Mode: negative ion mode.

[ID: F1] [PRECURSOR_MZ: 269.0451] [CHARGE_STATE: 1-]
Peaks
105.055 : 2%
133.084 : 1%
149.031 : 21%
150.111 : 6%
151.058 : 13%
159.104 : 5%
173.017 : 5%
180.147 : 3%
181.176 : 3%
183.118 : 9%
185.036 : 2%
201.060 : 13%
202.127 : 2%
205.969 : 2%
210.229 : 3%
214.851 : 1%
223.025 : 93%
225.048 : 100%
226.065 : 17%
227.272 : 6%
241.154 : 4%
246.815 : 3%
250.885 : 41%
The ion is C15H9O5-. A better scan would help confirm this. Much of the strong signal is not assigned to this ion. Elutes at 401 s. CE 35.

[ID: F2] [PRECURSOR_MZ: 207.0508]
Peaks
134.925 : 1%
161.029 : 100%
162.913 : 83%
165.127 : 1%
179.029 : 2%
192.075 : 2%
The ion is C7H11O7-. A better scan would help confirm this. Much of the strong signal is not assigned to this ion. Elutes at 414 s. CE 35.

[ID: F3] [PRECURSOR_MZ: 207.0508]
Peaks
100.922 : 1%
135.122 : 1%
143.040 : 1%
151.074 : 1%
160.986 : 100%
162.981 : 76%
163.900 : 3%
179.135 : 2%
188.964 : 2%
Ion formula probably C7H11O7-. Much of the strong signal is not assigned to this ion. The spectrum may be mixed. Elutes at 483 s. CE 35.

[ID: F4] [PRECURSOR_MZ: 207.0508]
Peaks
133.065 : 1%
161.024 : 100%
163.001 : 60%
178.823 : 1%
Ion formula probably C7H11O7-. This ion alone may not settle the call. Much of the strong signal is not assigned to this ion. The spectrum may be mixed. Elutes at 442 s. CE 35.

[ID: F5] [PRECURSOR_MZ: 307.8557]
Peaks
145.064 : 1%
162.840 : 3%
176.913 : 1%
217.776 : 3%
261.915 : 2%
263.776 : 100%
Reads as inorganic or metal-containing ion. Elutes at 420 s. CE 35.

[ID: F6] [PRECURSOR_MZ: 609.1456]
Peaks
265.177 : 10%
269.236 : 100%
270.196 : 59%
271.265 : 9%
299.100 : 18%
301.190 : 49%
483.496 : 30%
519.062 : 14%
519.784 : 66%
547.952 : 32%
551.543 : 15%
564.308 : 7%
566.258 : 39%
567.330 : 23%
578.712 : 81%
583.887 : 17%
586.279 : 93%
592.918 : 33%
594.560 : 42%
Ion formula probably C27H29O16-. A better scan would help confirm this. Much of the strong signal is not assigned to this ion. Elutes at 436 s. CE 35.

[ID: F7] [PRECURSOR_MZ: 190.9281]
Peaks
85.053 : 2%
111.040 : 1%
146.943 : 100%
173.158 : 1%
Reads as inorganic or metal-containing ion. Elutes at 458 s. CE 35.

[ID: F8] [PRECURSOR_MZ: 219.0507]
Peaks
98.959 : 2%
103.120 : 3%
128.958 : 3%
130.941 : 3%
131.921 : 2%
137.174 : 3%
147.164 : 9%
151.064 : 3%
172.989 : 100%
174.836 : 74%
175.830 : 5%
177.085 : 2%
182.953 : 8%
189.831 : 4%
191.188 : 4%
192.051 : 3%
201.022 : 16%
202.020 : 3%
Ion formula probably C8H11O7-. A better scan would help confirm this. Much of the strong signal is not assigned to this ion. Elutes at 402 s. CE 35.

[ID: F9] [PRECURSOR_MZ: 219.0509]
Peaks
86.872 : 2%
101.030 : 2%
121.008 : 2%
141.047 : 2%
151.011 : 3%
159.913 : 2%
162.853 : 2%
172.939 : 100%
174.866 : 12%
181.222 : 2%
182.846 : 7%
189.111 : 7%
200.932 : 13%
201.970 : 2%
Ion formula probably C8H11O7-. A better scan would help confirm this. Much of the strong signal is not assigned to this ion. Elutes at 477 s. CE 35.

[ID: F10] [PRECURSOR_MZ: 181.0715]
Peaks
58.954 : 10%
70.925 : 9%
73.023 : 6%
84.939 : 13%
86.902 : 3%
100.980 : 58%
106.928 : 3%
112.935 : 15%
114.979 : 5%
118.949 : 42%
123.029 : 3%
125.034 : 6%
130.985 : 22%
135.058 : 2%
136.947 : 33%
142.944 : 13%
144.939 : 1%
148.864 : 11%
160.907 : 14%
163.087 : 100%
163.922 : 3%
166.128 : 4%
Ion formula probably C6H13O6-. Much of the strong signal is not assigned to this ion. Elutes at 461 s. CE 35.

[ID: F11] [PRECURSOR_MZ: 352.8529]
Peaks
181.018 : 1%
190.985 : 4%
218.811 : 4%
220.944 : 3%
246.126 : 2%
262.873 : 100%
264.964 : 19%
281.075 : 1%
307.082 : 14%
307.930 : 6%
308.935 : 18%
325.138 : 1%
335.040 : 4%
Reads as inorganic or metal-containing ion. Elutes at 474 s. CE 35.

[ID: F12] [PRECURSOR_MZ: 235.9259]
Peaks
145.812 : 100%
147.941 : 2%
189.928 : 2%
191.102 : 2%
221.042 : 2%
Reads as inorganic or metal-containing ion. The spectrum may be mixed. Elutes at 429 s. CE 35.

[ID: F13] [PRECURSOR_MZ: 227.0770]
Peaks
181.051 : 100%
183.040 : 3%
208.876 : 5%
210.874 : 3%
Ion formula probably C7H15O8-. A better scan would help confirm this. Much of the strong signal is not assigned to this ion. Elutes at 412 s. CE 35.

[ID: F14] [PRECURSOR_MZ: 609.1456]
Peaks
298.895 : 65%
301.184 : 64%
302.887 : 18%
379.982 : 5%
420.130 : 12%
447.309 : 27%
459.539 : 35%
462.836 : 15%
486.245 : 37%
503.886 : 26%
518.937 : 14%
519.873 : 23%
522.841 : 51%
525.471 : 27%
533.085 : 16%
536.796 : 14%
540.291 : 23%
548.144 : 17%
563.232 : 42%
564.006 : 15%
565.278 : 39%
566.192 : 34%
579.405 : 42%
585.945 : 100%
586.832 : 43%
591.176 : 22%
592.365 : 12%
Ion formula probably C27H29O16-. Much of the strong signal is not assigned to this ion. Elutes at 479 s. CE 35.

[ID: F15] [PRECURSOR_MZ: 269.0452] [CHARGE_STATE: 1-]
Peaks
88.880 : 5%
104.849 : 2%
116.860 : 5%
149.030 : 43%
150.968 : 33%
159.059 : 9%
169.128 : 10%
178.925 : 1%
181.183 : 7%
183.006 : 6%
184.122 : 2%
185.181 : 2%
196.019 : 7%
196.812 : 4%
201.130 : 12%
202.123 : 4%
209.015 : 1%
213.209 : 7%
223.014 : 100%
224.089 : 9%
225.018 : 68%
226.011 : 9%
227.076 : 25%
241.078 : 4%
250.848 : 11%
The ion is C15H9O5-. A better scan would help confirm this. Much of the strong signal is not assigned to this ion. Elutes at 438 s. CE 35.

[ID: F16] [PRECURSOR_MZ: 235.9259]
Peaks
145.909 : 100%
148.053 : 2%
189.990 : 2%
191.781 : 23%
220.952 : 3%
Reads as inorganic or metal-containing ion. Elutes at 470 s. CE 35.

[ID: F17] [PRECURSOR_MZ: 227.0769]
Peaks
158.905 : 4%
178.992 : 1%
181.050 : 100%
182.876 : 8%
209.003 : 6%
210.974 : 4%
Ion formula probably C7H15O8-. This ion alone may not settle the call. Much of the strong signal is not assigned to this ion. Elutes at 455 s. CE 35.

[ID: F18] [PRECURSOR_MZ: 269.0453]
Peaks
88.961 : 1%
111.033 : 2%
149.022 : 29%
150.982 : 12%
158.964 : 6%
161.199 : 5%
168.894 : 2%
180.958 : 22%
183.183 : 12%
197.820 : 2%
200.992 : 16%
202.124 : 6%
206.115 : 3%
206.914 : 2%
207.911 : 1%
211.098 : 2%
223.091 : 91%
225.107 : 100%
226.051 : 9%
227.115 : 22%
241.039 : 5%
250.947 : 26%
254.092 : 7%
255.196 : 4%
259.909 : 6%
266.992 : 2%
Ion formula probably C15H9O5-. A better scan would help confirm this. Much of the strong signal is not assigned to this ion. Elutes at 476 s. CE 35.

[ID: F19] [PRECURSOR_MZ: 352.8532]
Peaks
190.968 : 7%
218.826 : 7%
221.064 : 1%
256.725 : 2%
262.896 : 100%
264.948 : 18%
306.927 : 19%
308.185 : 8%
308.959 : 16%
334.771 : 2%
Reads as inorganic or metal-containing ion. Elutes at 433 s. CE 35.

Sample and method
Listed for the study as a whole: Petroselinum crispum, blank sample
Acquired on: LTQ-FT (Thermo Fisher Scientific)
Sample: treatment: cultivation shelf grown, 34S labeled; organism: Petroselinum crispum; tissue: shoot; cultivar: Paramount
Data set: LC-MS analysis of parsley
